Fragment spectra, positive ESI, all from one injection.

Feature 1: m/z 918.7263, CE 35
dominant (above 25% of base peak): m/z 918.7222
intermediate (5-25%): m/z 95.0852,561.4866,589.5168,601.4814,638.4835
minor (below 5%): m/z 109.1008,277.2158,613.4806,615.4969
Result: Low-mass fragments fit 109.1008 C8H13+, 95.0852 C7H11+. No confident formula. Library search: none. The spectrum may be mixed. RT 9.8 min.

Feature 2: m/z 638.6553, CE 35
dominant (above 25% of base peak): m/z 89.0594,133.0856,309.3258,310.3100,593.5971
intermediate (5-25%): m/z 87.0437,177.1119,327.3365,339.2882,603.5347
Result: Neutral losses: C2H7N to 593.5971. Low-mass fragments fit 89.0594 C4H9O2+, 87.0437 C4H7O2+. Often a marker: 89.0594 (polyethylene glycol unit); isomers are possible. No confident formula. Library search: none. The spectrum may be mixed. RT 9.6 min.

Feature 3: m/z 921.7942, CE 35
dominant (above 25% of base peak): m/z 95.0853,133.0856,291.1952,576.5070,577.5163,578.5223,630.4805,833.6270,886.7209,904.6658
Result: Low-mass fragments fit 95.0853 C7H11+. No confident formula. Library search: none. RT 9.7 min.

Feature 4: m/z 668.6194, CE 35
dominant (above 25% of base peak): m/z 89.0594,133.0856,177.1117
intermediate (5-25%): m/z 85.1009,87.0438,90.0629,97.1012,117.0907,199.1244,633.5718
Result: Tentative composition C41H82NO5+. (p = 0.53). RT 9.8 min.
Fragment ions: m/z 117.0907 C6H13O2+; m/z 97.1012 C7H13+; m/z 87.0438 C4H7O2+; m/z 85.1009 C6H13+

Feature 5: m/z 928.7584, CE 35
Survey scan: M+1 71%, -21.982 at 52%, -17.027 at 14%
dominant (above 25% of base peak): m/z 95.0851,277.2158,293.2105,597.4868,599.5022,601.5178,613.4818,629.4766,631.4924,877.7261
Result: C57H102NO8+; most likely C57H98O8 as [M+NH4]+. No structure assigned. Class: Glycerolipids. (p = 0.87). RT 9.7 min.
Fragment ions: m/z 631.4924 C39H67O6+; m/z 629.4766 C39H65O6+; m/z 613.4818 C39H65O5+; m/z 601.5178 C39H69O4+; m/z 599.5022 C39H67O4+; m/z 597.4868 C39H65O4+; m/z 293.2105 C18H29O3+; m/z 277.2158 C18H29O2+; m/z 95.0851 C7H11+

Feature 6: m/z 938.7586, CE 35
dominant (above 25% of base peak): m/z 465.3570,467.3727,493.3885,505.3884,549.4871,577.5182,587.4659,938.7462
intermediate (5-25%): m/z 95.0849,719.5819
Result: Low-mass fragments fit 95.0849 C7H11+. No confident formula. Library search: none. The spectrum may be mixed. RT 9.6 min.

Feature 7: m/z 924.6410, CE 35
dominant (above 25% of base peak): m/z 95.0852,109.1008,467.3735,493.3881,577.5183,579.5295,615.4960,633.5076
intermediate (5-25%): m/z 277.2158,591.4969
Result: Low-mass fragments fit 109.1008 C8H13+, 95.0852 C7H11+. No confident formula. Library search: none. The spectrum may be mixed. RT 9.7 min.

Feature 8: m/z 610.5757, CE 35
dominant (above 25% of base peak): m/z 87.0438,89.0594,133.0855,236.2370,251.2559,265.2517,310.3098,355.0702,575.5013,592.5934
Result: Probably Cer 38:1;O3, C38H75NO4, as [M+H]+. (p = 0.83). RT 9.7 min.
Fragment ions: m/z 310.3098 C20H40NO+; m/z 265.2517 C18H33O+; m/z 236.2370 C16H30N+; m/z 87.0438 C4H7O2+

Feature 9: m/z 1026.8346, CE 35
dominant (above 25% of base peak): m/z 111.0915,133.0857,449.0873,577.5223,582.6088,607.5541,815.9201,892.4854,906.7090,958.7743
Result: Low-mass fragments fit 111.0915 C6H11N2+. No confident formula. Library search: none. RT 9.7 min.

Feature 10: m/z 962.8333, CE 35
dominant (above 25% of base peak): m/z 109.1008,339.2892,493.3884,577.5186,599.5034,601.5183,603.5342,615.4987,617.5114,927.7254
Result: Low-mass fragments fit 109.1008 C8H13+. No confident formula. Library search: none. RT 9.6 min.

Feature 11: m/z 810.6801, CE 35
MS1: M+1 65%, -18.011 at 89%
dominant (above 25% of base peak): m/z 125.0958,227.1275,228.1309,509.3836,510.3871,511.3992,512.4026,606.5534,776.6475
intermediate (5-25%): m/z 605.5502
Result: C48H92NO8+; most likely C48H88O8 as [M+NH4]+. No structure assigned. (p = 0.92). RT 9.7 min.
Fragment ions: m/z 776.6475 C48H88O7+•; m/z 605.5502 C39H73O4+; m/z 511.3992 C30H55O6+; m/z 509.3836 C30H53O6+; m/z 227.1275 C12H19O4+; m/z 125.0958 C8H13O+

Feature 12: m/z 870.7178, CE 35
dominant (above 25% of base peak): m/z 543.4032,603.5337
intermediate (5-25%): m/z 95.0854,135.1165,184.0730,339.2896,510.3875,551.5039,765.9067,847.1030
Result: Low-mass fragments fit 135.1165 C10H15+, 95.0854 C7H11+. No confident formula. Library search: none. RT 9.6 min.

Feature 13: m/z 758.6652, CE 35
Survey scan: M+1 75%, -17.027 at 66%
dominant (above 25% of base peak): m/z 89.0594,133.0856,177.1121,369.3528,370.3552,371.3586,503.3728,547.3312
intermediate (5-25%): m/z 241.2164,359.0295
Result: Low-mass fragments fit 89.0594 C4H9O2+. Often a marker: 89.0594 (polyethylene glycol unit); isomers are possible. No confident formula. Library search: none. RT 9.7 min.

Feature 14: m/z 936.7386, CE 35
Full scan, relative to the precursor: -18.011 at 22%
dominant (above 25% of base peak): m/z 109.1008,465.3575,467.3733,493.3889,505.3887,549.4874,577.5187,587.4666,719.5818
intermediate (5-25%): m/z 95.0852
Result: Low-mass fragments fit 109.1008 C8H13+, 95.0852 C7H11+. No confident formula. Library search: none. RT 9.7 min.

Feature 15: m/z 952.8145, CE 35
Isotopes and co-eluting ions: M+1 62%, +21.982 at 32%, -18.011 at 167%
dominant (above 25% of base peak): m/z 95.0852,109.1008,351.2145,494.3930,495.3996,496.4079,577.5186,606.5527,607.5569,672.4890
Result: Low-mass fragments fit 109.1008 C8H13+, 95.0852 C7H11+. No confident formula. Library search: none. RT 9.7 min.

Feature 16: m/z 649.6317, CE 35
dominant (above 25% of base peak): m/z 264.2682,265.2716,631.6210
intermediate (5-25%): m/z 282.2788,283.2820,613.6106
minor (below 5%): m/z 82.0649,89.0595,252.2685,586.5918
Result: A weak lead: Cer 42:2;O2, C42H81NO3, [M+H]+. The selected precursor is its M+1 isotope peak. (p = 0.50). RT 9.8 min.

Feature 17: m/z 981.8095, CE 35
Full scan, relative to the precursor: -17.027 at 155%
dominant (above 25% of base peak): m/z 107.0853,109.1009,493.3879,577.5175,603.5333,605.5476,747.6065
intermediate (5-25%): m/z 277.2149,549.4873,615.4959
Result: Low-mass fragments fit 109.1009 C8H13+, 107.0853 C8H11+. No confident formula. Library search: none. RT 9.7 min.

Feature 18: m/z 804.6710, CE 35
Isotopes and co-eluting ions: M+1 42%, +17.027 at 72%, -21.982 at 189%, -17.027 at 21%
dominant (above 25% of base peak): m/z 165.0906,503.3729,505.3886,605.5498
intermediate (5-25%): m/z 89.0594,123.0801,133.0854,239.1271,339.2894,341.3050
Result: Tentative composition C49H90NO7+. RT 9.8 min.
Fragment ions: m/z 605.5498 C39H73O4+; m/z 505.3886 C31H53O5+; m/z 503.3729 C31H51O5+; m/z 341.3050 C21H41O3+; m/z 339.2894 C21H39O3+; m/z 239.1271 C13H19O4+; m/z 165.0906 C10H13O2+; m/z 123.0801 C8H11O+

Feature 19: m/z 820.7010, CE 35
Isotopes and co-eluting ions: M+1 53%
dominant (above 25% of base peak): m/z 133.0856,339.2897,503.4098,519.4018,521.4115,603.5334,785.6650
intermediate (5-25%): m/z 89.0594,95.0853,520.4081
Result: Tentative composition C50H94NO7+. RT 9.6 min.
Fragment ions: m/z 785.6650 C50H89O6+ loss of H2O + NH3; m/z 603.5334 C39H71O4+; m/z 519.4018 C32H55O5+; m/z 503.4098 C32H55O4+; m/z 339.2897 C21H39O3+; m/z 95.0853 C7H11+

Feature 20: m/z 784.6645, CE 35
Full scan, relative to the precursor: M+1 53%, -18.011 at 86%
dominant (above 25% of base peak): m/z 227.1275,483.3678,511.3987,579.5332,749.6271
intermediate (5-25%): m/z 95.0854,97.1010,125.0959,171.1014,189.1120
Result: Tentative composition C46H90NO8+. RT 9.6 min.
Fragment ions: m/z 749.6271 C46H85O7+ loss of H2O + NH3; m/z 579.5332 C37H71O4+; m/z 511.3987 C30H55O6+; m/z 483.3678 C28H51O6+; m/z 227.1275 C12H19O4+; m/z 189.1120 C9H17O4+; m/z 171.1014 C9H15O3+; m/z 125.0959 C8H13O+; m/z 97.1010 C7H13+; m/z 95.0854 C7H11+

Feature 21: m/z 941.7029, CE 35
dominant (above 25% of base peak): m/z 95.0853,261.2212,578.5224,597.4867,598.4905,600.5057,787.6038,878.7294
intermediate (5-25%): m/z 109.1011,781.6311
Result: Low-mass fragments fit 109.1011 C8H13+, 95.0853 C7H11+. No confident formula. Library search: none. RT 9.7 min.

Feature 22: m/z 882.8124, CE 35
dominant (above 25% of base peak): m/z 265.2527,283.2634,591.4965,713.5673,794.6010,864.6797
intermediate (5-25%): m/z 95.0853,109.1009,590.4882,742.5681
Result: Tentative composition C54H108NO7+. A better scan would help confirm this. RT 9.6 min.

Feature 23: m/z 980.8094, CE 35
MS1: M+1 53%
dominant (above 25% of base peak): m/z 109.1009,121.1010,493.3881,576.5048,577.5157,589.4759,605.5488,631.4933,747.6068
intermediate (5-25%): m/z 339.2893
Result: Low-mass fragments fit 121.1010 C9H13+, 109.1009 C8H13+. No confident formula. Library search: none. RT 9.6 min.

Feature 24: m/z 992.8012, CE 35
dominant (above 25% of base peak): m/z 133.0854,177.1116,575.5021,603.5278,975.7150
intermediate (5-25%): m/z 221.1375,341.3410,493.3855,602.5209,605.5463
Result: No confident formula. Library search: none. The spectrum may be mixed. RT 9.7 min.

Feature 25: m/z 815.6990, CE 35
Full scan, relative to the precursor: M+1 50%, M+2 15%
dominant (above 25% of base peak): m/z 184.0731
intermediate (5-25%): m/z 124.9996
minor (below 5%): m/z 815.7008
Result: C47H96N2O6P+; most likely C47H95N2O6P as [M+H]+. No structure assigned. Class: Sphingolipids. (p = 0.89). RT 9.6 min.
Fragment ions: m/z 815.7008 C47H96N2O6P+ precursor; m/z 184.0731 C5H15NO4P+; m/z 124.9996 C2H6O4P+

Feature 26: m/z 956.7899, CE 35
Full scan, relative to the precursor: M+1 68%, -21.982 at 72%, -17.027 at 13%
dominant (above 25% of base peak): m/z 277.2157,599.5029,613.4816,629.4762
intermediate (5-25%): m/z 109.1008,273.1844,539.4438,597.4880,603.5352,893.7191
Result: C59H106NO8+; most likely C59H102O8 as [M+NH4]+. No structure assigned. (p = 0.87). RT 9.6 min.
Fragment ions: m/z 893.7191 C57H97O7+ loss of C2H9NO; m/z 629.4762 C39H65O6+; m/z 613.4816 C39H65O5+; m/z 603.5352 C39H71O4+; m/z 599.5029 C39H67O4+; m/z 597.4880 C39H65O4+; m/z 539.4438 C36H59O3+; m/z 277.2157 C18H29O2+; m/z 273.1844 C18H25O2+; m/z 109.1008 C8H13+

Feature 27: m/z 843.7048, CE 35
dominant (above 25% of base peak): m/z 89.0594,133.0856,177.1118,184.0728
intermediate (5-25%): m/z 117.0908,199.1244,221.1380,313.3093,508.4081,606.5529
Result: Low-mass fragments fit 117.0908 C6H13O2+, 89.0594 C4H9O2+. Often a marker: 89.0594 (polyethylene glycol unit); isomers are possible. No confident formula. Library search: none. The spectrum may be mixed. RT 9.7 min.

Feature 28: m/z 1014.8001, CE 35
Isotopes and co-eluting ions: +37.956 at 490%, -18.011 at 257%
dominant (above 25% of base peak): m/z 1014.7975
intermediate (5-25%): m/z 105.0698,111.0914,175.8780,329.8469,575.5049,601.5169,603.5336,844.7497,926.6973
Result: Low-mass fragments fit 111.0914 C6H11N2+, 105.0698 C8H9+. No confident formula. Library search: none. RT 9.6 min.

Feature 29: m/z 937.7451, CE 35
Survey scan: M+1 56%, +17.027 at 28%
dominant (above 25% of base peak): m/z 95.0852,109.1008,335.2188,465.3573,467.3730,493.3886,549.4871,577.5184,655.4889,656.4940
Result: The ion is C57H102NaO8+. This ion alone may not settle the call. (p = 0.91). RT 9.7 min.
Fragment ions: m/z 577.5184 C37H69O4+; m/z 549.4871 C35H65O4+; m/z 493.3886 C30H53O5+; m/z 467.3730 C28H51O5+; m/z 465.3573 C28H49O5+; m/z 335.2188 C18H32NaO4+; m/z 109.1008 C8H13+; m/z 95.0852 C7H11+

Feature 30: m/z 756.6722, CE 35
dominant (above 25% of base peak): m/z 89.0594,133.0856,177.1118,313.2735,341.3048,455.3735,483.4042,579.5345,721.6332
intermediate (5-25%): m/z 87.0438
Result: Tentative composition C45H90NO7+. The spectrum may be mixed. RT 9.6 min.
Fragment ions: m/z 721.6332 C45H85O6+ loss of H2O + NH3; m/z 579.5345 C37H71O4+; m/z 483.4042 C29H55O5+; m/z 455.3735 C27H51O5+; m/z 341.3048 C21H41O3+; m/z 313.2735 C19H37O3+; m/z 87.0438 C4H7O2+

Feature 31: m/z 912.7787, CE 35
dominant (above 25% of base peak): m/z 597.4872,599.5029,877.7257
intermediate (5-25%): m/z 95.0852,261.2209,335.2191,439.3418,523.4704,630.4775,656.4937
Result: Low-mass fragments fit 95.0852 C7H11+. No confident formula. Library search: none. The spectrum may be mixed. RT 9.7 min.

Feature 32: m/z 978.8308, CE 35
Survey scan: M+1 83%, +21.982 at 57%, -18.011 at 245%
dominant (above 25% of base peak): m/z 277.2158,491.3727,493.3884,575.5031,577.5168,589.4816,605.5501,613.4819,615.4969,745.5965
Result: No confident formula. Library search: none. RT 9.7 min.

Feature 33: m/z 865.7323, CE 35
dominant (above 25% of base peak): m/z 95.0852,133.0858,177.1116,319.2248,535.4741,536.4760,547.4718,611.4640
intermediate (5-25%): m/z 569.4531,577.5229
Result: Low-mass fragments fit 95.0852 C7H11+. No confident formula. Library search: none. The spectrum may be mixed. RT 9.7 min.

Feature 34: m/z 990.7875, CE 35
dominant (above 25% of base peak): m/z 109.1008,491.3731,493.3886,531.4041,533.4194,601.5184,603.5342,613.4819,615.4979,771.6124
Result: Low-mass fragments fit 109.1008 C8H13+. No confident formula. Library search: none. The spectrum may be mixed. RT 9.6 min.

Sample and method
MS platform: Obitrap ID-X Tribrid
Method: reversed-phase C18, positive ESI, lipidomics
Run type: pooled QC
Sample: material: Bone
Data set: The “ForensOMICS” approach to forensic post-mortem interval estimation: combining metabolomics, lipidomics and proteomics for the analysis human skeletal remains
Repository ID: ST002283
